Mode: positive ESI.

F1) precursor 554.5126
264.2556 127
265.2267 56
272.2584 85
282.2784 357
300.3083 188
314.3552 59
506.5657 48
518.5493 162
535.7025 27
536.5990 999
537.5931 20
The ion is C34H68NO4+. A better scan would help confirm this. Much of the strong signal is not assigned to this ion. It comes off at 1162 s.

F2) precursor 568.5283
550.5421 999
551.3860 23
Best ion formula, uncertain: C35H70NO4+. Much of the strong signal is not assigned to this ion. It comes off at 1188 s.

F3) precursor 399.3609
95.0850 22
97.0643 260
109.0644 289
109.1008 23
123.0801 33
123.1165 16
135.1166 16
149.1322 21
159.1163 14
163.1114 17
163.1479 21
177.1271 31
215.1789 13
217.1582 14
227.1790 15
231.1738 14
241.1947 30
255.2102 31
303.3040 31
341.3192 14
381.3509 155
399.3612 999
[M+H]+ of C28H46O; best candidate, uncertain: campest-4-en-3-one, CC(C)C(C)CCC(C)C1CCC2C3CCC4=CC(=O)CCC4(C)C3CCC12C. Class: Steroids and steroid derivatives. It comes off at 1162 s.
Candidates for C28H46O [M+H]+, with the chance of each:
campest-4-en-3-one, CC(C)C(C)CCC(C)C1CCC2C3CCC4=CC(=O)CCC4(C)C3CCC12C, p=67%
CCC(C)CCCC(C)C1CCC2C3CCC4=CC(=O)CCC4(C)C3CCC12C, p=3%
not listed, p=30%
Fragment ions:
399.3612 = C28H47O+ (precursor)
381.3509 = C28H45+ (loss of H2O)
341.3192 = C25H41+ (loss of C3H6O)
303.3040 = C22H39+ (loss of C6H8O)
255.2102 = C19H27+ (loss of C9H20O)
241.1947 = C18H25+ (loss of C10H22O)
231.1738 = C16H23O+ (loss of C12H24)
227.1790 = C17H23+ (loss of C11H24O)
217.1582 = C15H21O+ (loss of C13H26)
215.1789 = C16H23+ (loss of C12H24O)
177.1271 = C12H17O+
163.1479 = C12H19+
163.1114 = C11H15O+
159.1163 = C12H15+
149.1322 = C11H17+
135.1166 = C10H15+
123.1165 = C9H15+
123.0801 = C8H11O+
109.1008 = C8H13+
109.0644 = C7H9O+
97.0643 = C6H9O+
95.0850 = C7H11+

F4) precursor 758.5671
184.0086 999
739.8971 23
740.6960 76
The ion is C42H81NO8P+. It comes off at 1176 s.

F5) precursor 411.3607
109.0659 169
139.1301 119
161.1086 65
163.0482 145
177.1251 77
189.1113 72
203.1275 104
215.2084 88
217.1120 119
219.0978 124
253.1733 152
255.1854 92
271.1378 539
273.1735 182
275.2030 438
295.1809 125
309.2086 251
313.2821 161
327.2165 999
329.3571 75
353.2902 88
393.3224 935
The ion is C29H47O+. A better scan would help confirm this. Much of the strong signal is not assigned to this ion. It comes off at 1178 s.

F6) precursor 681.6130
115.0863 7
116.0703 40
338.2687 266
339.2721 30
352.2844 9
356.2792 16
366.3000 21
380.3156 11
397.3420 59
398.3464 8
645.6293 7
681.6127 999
Best ion formula, uncertain: C41H81N2O5+. It comes off at 1183 s.
Candidates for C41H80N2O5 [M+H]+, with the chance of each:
CCCCCCCCCCCCCCCCCC(=O)OC(CCCCCCCCC)CCCCCCCC(=O)NC(CCCN)C(=O)O, p=24%
CCCCCCCCCCCCCCCCCC(=O)OC(CCCCCCCCCCCCCCC)CC(=O)NC(CCCN)C(=O)O, p=11%
5-amino-2-(9-hexadecanoyloxyicosanoylamino)pentanoic acid, CCCCCCCCCCCCCCCC(=O)OC(CCCCCCCCCCC)CCCCCCCC(=O)NC(CCCN)C(=O)O, p=6%
not listed, p=59%
Fragment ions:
681.6127 = C41H81N2O5+ (precursor)
397.3420 = C23H45N2O3+
380.3156 = C23H42NO3+
366.3000 = C22H40NO3+
356.2792 = C20H38NO4+
338.2687 = C20H36NO3+
116.0703 = C5H10NO2+

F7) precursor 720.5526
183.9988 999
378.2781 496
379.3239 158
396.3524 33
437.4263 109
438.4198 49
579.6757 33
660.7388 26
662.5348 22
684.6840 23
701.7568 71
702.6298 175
Best ion formula, uncertain: C39H79NO8P+. It comes off at 1164 s.

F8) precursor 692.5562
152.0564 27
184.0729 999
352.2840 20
Tentatively the lipid PC O-30:0 (C38H78NO7P, [M+H]+). It comes off at 1160 s.
Fragment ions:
184.0729 = C5H15NO4P+

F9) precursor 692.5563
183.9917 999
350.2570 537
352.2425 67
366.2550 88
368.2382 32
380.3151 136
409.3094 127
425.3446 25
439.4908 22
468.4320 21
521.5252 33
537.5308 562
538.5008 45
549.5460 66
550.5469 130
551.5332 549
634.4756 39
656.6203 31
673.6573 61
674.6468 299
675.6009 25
Best ion formula, uncertain: C38H79NO7P+. It comes off at 1169 s.

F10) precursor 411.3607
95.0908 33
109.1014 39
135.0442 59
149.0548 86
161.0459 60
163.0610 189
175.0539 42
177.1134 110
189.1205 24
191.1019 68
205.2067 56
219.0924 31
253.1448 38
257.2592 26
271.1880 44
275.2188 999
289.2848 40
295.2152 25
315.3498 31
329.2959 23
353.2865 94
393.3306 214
The ion is C29H47O+. A better scan would help confirm this. Much of the strong signal is not assigned to this ion. It comes off at 1188 s.

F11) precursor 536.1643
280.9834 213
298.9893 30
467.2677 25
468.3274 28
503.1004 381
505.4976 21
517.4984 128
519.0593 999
Reads as siloxane background ion. A better scan would help confirm this. It comes off at 1169 s.

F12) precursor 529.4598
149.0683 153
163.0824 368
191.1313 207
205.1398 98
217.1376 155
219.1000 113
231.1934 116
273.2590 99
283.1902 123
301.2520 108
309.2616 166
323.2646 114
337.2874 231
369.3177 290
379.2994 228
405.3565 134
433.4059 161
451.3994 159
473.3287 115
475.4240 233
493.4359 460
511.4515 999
Best ion formula, uncertain: C35H61O3+. It comes off at 1186 s.

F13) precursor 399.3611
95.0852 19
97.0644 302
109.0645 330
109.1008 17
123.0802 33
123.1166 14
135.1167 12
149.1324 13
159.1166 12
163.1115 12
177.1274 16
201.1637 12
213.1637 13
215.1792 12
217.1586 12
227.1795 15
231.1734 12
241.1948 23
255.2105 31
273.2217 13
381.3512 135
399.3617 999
[M+H]+ of C28H46O; best candidate, uncertain: campest-4-en-3-one, CC(C)C(C)CCC(C)C1CCC2C3CCC4=CC(=O)CCC4(C)C3CCC12C. Class: Steroids and steroid derivatives. It comes off at 1170 s.
Candidates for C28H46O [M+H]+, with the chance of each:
campest-4-en-3-one, CC(C)C(C)CCC(C)C1CCC2C3CCC4=CC(=O)CCC4(C)C3CCC12C, p=68%
CCC(C)CCCC(C)C1CCC2C3CCC4=CC(=O)CCC4(C)C3CCC12C, p=3%
not listed, p=29%
Fragment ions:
399.3617 = C28H47O+ (precursor)
381.3512 = C28H45+ (loss of H2O)
255.2105 = C19H27+ (loss of C9H20O)
241.1948 = C18H25+ (loss of C10H22O)
227.1795 = C17H23+ (loss of C11H24O)
177.1274 = C12H17O+
149.1324 = C11H17+
123.1166 = C9H15+
123.0802 = C8H11O+
109.1008 = C8H13+
109.0645 = C7H9O+
97.0644 = C6H9O+
95.0852 = C7H11+

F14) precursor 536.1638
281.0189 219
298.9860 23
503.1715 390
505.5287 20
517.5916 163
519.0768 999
Reads as siloxane background ion. A better scan would help confirm this. It comes off at 1159 s.

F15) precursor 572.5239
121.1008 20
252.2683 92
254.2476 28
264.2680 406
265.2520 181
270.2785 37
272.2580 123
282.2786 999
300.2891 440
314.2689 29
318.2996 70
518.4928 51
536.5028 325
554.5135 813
Tentatively the lipid Cer 34:0;O4 (C34H69NO5, [M+H]+). It comes off at 1167 s.
Fragment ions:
554.5135 = C34H68NO4+ (loss of H2O)
536.5028 = C34H66NO3+ (loss of 2 H2O)
518.4928 = C34H64NO2+ (loss of 3 H2O)
318.2996 = C18H40NO3+
300.2891 = C18H38NO2+
282.2786 = C18H36NO+
272.2580 = C16H34NO2+
265.2520 = C18H33O+
264.2680 = C18H34N+
252.2683 = C17H34N+

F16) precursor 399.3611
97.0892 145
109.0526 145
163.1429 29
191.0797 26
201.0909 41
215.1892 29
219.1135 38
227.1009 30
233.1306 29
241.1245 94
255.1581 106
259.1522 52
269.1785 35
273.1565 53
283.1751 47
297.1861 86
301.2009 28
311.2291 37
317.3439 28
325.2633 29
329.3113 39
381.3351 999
The ion is C28H47O+. A better scan would help confirm this. Much of the strong signal is not assigned to this ion. It comes off at 1171 s.

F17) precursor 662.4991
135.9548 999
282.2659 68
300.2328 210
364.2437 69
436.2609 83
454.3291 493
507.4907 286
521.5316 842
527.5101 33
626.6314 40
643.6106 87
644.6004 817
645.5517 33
Reads as inorganic or metal-containing ion. A better scan would help confirm this. It comes off at 1178 s.

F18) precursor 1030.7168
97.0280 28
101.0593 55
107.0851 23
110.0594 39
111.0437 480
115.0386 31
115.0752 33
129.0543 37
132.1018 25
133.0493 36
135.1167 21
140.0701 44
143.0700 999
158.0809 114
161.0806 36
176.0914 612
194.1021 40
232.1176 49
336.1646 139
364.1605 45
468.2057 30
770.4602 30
By mass alone: 158.0809 C7H12NO3+, 143.0700 C7H11O3+, 111.0437 C6H7O2+, 101.0593 C5H9O2+. No confident formula. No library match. It comes off at 1173 s.

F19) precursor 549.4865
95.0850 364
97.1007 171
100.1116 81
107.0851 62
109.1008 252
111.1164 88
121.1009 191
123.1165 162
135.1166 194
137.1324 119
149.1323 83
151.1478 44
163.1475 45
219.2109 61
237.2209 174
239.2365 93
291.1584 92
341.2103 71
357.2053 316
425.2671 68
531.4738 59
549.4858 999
By mass alone: 163.1475 C12H19+, 151.1478 C11H19+, 149.1323 C11H17+, 137.1324 C10H17+, 135.1166 C10H15+, 123.1165 C9H15+, 121.1009 C9H13+, 111.1164 C8H15+, 109.1008 C8H13+, 107.0851 C8H11+, 100.1116 C6H14N+, 97.1007 C7H13+, 95.0850 C7H11+. No confident formula. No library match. It comes off at 1167 s.

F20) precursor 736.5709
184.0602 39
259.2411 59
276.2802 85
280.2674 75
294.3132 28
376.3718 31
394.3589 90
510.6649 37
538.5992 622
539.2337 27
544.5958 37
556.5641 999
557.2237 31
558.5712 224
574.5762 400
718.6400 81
The ion is C43H78NO8+. A better scan would help confirm this. It comes off at 1190 s.

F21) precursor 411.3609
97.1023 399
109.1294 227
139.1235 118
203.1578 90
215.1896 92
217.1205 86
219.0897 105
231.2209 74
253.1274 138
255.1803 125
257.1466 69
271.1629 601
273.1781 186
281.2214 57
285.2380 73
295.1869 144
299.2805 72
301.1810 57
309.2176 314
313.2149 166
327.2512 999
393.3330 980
The ion is C29H47O+. A better scan would help confirm this. Much of the strong signal is not assigned to this ion. It comes off at 1169 s.

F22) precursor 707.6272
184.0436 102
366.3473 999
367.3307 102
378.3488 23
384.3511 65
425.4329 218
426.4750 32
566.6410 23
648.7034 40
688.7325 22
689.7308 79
Ranked ion formulas (unconfirmed): C43H83N2O5+, score 0.58. Assuming C43H83N2O5+: peaks explained: 425.4329 C28H57O2+, 367.3307 C22H43N2O2+. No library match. It comes off at 1192 s.

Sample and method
Source given for the study: soil microbial community
Instrument: LTQ Orbitrap Velos Pro
Study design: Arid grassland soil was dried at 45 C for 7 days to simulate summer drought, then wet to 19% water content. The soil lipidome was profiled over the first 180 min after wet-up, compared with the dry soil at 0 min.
This injection: method: LC-MS/MS positive mode, reversed-phase lipidomics; material: arid grassland soil; time: 10 min after wet-up; treatment: rewetting with water to 19% gravimetric water
Dataset: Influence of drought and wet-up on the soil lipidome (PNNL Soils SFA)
Keywords: soil lipidomics, drought, wet-up
